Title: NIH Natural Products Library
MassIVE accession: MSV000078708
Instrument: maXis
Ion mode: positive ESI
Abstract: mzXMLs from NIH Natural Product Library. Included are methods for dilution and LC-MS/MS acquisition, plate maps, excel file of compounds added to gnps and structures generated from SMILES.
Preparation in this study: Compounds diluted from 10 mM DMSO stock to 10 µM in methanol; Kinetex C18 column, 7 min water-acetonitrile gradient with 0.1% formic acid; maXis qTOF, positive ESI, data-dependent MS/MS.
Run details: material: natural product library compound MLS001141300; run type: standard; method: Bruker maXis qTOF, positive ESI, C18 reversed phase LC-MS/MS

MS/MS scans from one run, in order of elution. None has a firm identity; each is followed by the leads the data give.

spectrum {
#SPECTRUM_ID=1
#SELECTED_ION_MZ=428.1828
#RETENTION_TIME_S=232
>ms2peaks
124.049=202 "C5H6N3O+"
132.990=192 "C2HN2O5+"
133.058=217
148.076=556 "C9H10NO+"
150.085=242
160.085=344
165.091=182 "C10H13O2+"
167.857=283
168.068=273
178.160=222 "C12H20N+"
181.121=207 "C6H17N2O4+"
186.088=212 "C7H12N3O3+"
191.118=1000 "C11H15N2O+"
192.131=293
195.065=642 "C10H11O4+"
195.879=192
196.068=197
216.934=202
238.062=187 "C13H8N3O2+"
240.760=187
266.018=202
305.051=202
}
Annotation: Ion formula probably C22H26N3O6+.

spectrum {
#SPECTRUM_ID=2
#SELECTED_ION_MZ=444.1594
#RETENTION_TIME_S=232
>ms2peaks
122.036=139 "C5H4N3O+"
139.076=145 "C8H11O2+"
140.087=142
148.080=151 "C6H14NOS+"
151.038=139 "C8H7O3+"
152.045=154 "C6H6N3O2+"
156.041=139 "C5H6N3O3+"
160.077=136 "C10H10NO+"
161.083=151 "C7H13O4+"
167.076=163
174.094=133 "C8H16NOS+"
175.097=139 "C8H15O4+"
191.117=299 "C11H15N2O+"
195.068=1000
196.066=260 "C6H14NO4S+"
204.977=157
233.077=193 "C12H13N2OS+"
249.133=196 "C15H21OS+"
260.927=139
269.892=151
288.046=166 "C13H10N3O3S+"
329.844=127
}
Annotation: [M+H]+ of C22H25N3O5S, probably COc1cc(C(=O)NC(=S)N2CC3CC(C2)c2cccc(=O)n2C3)cc(OC)c1OC.
Structure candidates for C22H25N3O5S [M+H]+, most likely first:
COc1cc(C(=O)NC(=S)N2CC3CC(C2)c2cccc(=O)n2C3)cc(OC)c1OC, p=79%
something else, p=21%

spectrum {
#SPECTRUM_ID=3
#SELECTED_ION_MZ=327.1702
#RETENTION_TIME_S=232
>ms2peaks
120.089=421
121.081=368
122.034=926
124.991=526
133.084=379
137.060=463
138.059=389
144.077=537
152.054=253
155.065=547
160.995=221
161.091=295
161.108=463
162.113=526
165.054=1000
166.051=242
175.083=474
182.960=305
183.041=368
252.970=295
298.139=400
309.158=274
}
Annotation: C19H23N2O3+; most likely C19H22N2O3 as [M+H]+. No structure assigned. Much of the strong signal is not assigned to this ion.

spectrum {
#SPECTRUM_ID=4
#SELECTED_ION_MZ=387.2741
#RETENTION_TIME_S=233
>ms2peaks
135.086=372
165.051=357
166.850=140
168.980=39
200.908=341
205.132=1000 "C10H18N2NaO+"
206.138=264
213.076=248
232.130=202 "C12H19NNaO2+"
243.023=209
253.981=295
254.953=217
285.108=264
301.094=271
307.060=225
}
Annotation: Ion formula probably C20H36N4NaO2+. A better scan would help confirm this.

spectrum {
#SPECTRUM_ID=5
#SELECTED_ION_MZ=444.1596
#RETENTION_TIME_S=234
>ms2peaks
95.991=108 "C4H2NS+"
122.035=133 "C5H4N3O+"
124.051=81 "C5H6N3O+"
137.023=79 "C7H5O3+"
139.078=77
140.082=83 "C6H10N3O+"
140.991=85
141.007=94
148.079=83 "C6H14NOS+"
149.077=79
160.073=94 "C5H10N3O3+"
167.074=128 "C6H15O3S+"
170.017=77
174.087=81 "C6H12N3O3+"
179.888=94
191.119=212 "C11H15N2O+"
192.117=76 "C7H18N3OS+"
193.124=83
194.997=95
195.066=1000 "C10H11O4+"
196.070=219
215.130=85 "C11H19O4+"
}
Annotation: [M+H]+ of C22H25N3O5S, probably COc1cc(C(=O)NC(=S)N2CC3CC(C2)c2cccc(=O)n2C3)cc(OC)c1OC. Likely class: Lupin alkaloids.
Structure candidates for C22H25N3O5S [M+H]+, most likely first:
COc1cc(C(=O)NC(=S)N2CC3CC(C2)c2cccc(=O)n2C3)cc(OC)c1OC, p=79%
something else, p=21%

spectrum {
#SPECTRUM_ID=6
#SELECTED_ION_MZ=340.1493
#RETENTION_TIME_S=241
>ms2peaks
118.069=263 "C5H12NS+"
119.049=338 "C8H7O+"
119.072=323
120.083=301
121.054=361
121.088=248
122.063=376 "C4H12NOS+"
126.041=286
132.082=248 "C9H10N+"
133.949=218
137.165=226
146.097=1000 "C10H12N+"
163.127=993
164.032=338
171.091=293 "C11H11N2+"
188.133=323
195.058=286 "C9H11N2OS+"
205.081=842 "C11H13N2S+"
205.117=331
234.996=286
289.119=271
327.204=188
}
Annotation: Ion formula probably C19H22N3OS+.
Structure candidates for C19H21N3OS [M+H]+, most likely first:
CC(=O)c1ccc(NC(=S)N2CCCCC2c2cccnc2)cc1, p=29%
Cc1ccc(C(=O)NC(=S)N2CCCCC2c2cccnc2)cc1, p=13%
something else, p=58%

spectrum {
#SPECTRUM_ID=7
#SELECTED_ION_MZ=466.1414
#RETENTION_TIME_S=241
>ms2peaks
147.072=254
162.050=263
167.071=351 "C9H11O3+"
176.895=298
203.969=202
206.041=105
213.100=1000 "C11H14N2NaO+"
213.254=61
214.099=290
214.258=123
216.103=377
238.095=570 "C12H13N3NaO+"
239.099=404
246.898=342
247.865=395
248.957=263
322.920=570
347.134=298
377.669=351
416.009=184
449.236=193
464.172=404
}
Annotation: C22H25N3NaO5S+; most likely C22H25N3O5S as [M+Na]+. No structure assigned. Another ion of the same compound would help confirm this.

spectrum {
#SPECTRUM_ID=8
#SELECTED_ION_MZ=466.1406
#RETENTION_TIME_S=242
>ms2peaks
96.071=248
100.081=153
102.068=297
135.001=198
140.146=193
147.057=193 "C8H7N2O+"
164.100=218
196.066=233 "C6H14NO4S+"
213.104=1000
231.108=198
238.096=698
239.102=183
287.071=223
299.181=218
306.071=198
313.867=163
349.183=183
364.765=153
393.046=168
393.203=183
396.363=173
446.851=257
}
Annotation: C22H25N3NaO5S+; most likely C22H25N3O5S as [M+Na]+. No structure assigned. Another ion of the same compound would help confirm this.

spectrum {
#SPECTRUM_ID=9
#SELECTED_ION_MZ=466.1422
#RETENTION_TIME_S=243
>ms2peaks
103.864=201
128.055=186
173.103=177
192.120=260
195.061=162 "C9H11N2OS+"
213.100=711 "C11H14N2NaO+"
214.103=191
215.100=162 "C7H16N2NaO4+"
217.098=157
235.120=201 "C14H16N2Na+"
238.097=1000
239.098=137
239.129=172
240.102=250
279.128=211
287.945=162
295.163=201
306.095=181
307.137=142
334.858=172
359.248=172
451.203=167
}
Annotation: C22H25N3NaO5S+; most likely C22H25N3O5S as [M+Na]+. No structure assigned. Another ion of the same compound would help confirm this.

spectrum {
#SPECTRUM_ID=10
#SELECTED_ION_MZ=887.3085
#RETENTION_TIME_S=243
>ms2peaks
139.076=141
152.086=141 "C4H14N3OS+"
181.871=148
191.117=1000 "C11H15N2O+"
195.064=676
196.071=239
205.096=123
217.084=132
233.075=141
298.131=107
351.261=104
437.780=132
444.159=528
445.168=148
488.157=113
489.133=113
543.013=145
588.662=141
593.922=113
601.991=116
674.073=129 "C30H20N5O10S2+"
707.809=151
}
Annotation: Ion formula probably C44H51N6O10S2+. Another ion of the same compound would help confirm this.

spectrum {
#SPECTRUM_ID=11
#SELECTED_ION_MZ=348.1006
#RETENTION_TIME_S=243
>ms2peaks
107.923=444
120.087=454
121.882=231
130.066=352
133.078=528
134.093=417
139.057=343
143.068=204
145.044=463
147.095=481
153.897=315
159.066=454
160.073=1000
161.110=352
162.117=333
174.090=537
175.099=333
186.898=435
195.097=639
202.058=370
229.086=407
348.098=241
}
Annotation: Ranked ion formulas (unconfirmed): C16H18N3O4S+ 0.57. Top candidate: [M+H]+ of C16H17N3O4S. If C16H18N3O4S+: fragment formulas: 229.086 C14H13O3+, 195.097 C10H15N2S+, 159.066 C7H11O4+, 145.044 C5H9N2OS+, 139.057 C8H11S+, 134.093 C4H12N3O2+, 130.066 C9H8N+.

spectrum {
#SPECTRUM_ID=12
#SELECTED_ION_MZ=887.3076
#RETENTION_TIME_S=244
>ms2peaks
157.084=193
174.087=169
191.119=343 "C11H15N2O+"
192.117=142 "C7H18N3OS+"
195.067=1000
196.064=201
235.078=287
275.932=142
351.123=173
379.198=154
417.174=189
444.160=599
446.140=165
488.121=142
516.968=142
598.763=142
623.873=197
636.378=142
723.719=169
778.013=220
784.605=134
854.575=142
}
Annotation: Ion formula probably C44H51N6O10S2+. Another ion of the same compound would help confirm this.

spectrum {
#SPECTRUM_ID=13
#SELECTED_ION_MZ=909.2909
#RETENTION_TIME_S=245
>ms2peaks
195.072=260
213.101=1000
238.101=493
355.088=227
357.206=307
395.116=213
466.138=360
466.190=240
489.144=293
502.133=240
517.796=213
530.087=253
607.699=287
629.848=227
631.677=260
633.780=273
647.887=287
696.040=247 "C30H19N5NaO10S2+"
702.029=213
888.445=307
905.517=233
907.476=267
}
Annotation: C44H50N6NaO10S2+; most likely C22H25N3O5S as [2M+Na]+. No structure assigned. Another ion of the same compound would help confirm this.

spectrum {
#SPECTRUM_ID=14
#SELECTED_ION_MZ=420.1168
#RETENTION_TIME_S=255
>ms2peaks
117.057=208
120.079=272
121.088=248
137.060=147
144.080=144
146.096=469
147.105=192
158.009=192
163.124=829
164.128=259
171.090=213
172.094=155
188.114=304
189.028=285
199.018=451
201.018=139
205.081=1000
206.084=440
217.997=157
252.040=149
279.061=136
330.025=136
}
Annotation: Ranked ion formulas (unconfirmed): C15H23N3O9P+ 0.08.

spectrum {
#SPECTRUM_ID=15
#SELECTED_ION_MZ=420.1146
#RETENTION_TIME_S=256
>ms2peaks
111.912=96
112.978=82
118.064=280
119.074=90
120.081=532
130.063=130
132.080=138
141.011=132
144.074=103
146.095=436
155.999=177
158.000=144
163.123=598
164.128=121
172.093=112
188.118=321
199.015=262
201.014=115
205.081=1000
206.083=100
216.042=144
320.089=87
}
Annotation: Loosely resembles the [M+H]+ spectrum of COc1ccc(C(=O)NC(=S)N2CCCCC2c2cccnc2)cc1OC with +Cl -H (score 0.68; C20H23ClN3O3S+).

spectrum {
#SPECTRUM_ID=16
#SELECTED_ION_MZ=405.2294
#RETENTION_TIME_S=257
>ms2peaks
122.084=97
130.073=71
131.071=231
135.979=64
143.074=95
144.085=95
144.953=102
158.061=69 "C10H8NO+"
159.036=90
159.072=417
164.871=90
168.892=87
173.086=72
174.092=1000 "C11H12NO+"
175.090=134
183.124=95 "C8H15N4O+"
188.108=81 "C12H14NO+"
213.091=92 "C14H13O2+"
232.150=193
233.146=78
237.301=65
339.229=65
}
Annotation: Ion formula probably C24H29N4O2+. Another ion of the same compound would help confirm this.

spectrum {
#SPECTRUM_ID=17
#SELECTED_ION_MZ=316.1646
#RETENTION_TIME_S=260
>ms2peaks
108.068=452 "C3H10NO3+"
116.049=373 "C8H6N+"
132.036=286
132.080=325 "C9H10N+"
147.054=278 "C8H7N2O+"
160.076=365 "C10H10NO+"
161.085=182
174.094=103
214.913=294
217.100=1000 "C12H13N2O2+"
225.103=310 "C14H13N2O+"
232.048=278
277.116=40
288.175=341 "C16H22N3O2+"
}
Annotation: Ion formula probably C17H22N3O3+.
Structure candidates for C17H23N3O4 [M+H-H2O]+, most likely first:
CC(C)C(NC(=O)N1CC2CC(C1)c1cccc(=O)n1C2)C(=O)O, p=30%
something else, p=70%

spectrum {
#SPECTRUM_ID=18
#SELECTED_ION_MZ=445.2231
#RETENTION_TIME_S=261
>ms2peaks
115.069=13
150.011=13
191.078=27 "C8H12N2NaO2+"
191.121=14
200.085=14
202.015=13
213.101=271
214.101=56
216.120=15
231.105=14
240.087=27
243.097=13
250.101=13 "C15H12N3O+"
255.108=44 "C13H16N2NaO2+"
310.151=25 "C16H21N3NaO2+"
311.150=20
381.149=14
386.385=13
426.489=16
442.229=16
442.718=38
445.222=1000 "C24H30N4NaO3+ (precursor)"
}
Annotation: Ion formula probably C24H30N4NaO3+. Another ion of the same compound would help confirm this.

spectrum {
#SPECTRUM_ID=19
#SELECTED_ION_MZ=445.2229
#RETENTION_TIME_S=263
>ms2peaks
122.035=9
148.077=11 "C9H10NO+"
173.069=8
213.100=236
214.104=38
219.091=14
231.111=30
232.114=13
233.068=10
246.113=9
255.107=15
257.097=9
294.912=10
310.150=27 "C16H21N3NaO2+"
326.655=16
338.660=12
374.679=27
375.188=15
427.197=9
442.212=16
442.723=24
445.223=1000 "C24H30N4NaO3+ (precursor)"
}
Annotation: Tentatively Cc1cccc(NC(=O)C(NC(=O)N2CC3CC(C2)c2cccc(=O)n2C3)C(C)C)c1 or a related isomer (C24H30N4O3, [M+Na]+). Another ion of the same compound would help confirm this.

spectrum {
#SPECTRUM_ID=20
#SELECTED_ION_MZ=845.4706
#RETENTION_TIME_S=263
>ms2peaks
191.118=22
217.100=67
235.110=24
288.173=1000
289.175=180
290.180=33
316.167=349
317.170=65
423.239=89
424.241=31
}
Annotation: Ion formula probably C48H61N8O6+. Another ion of the same compound would help confirm this.

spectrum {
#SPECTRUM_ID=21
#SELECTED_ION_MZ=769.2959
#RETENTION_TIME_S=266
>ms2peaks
107.964=70
174.053=82 "C8H9NNaO2+"
253.104=60
290.966=111
374.165=85
396.083=118
396.143=1000
397.143=281
398.146=68
408.871=62
414.132=85
416.135=74
430.103=72
445.187=68
458.369=62
531.175=93
548.944=76
596.921=68
624.138=68
645.090=64
765.992=80
766.411=109
}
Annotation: C40H46N2NaO12+; most likely C20H23NO6 as [2M+Na]+. No structure assigned. Another ion of the same compound would help confirm this.

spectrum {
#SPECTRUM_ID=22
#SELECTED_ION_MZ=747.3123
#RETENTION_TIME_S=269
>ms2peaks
103.125=24
128.071=235 "C6H10NO2+"
130.088=48 "C6H12NO2+"
142.084=71
170.082=145 "C8H12NO3+"
174.092=24
177.090=30
189.091=40 "C12H13O2+"
200.200=27
217.088=54 "C13H13O3+"
218.089=33
245.083=91 "C14H13O4+"
312.127=24
312.785=25
328.157=39
329.155=32
356.151=34
374.161=1000 "C20H24NO6+"
375.165=262
376.164=70
402.033=25
502.236=25
}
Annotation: Ion formula probably C40H47N2O12+. Another ion of the same compound would help confirm this.
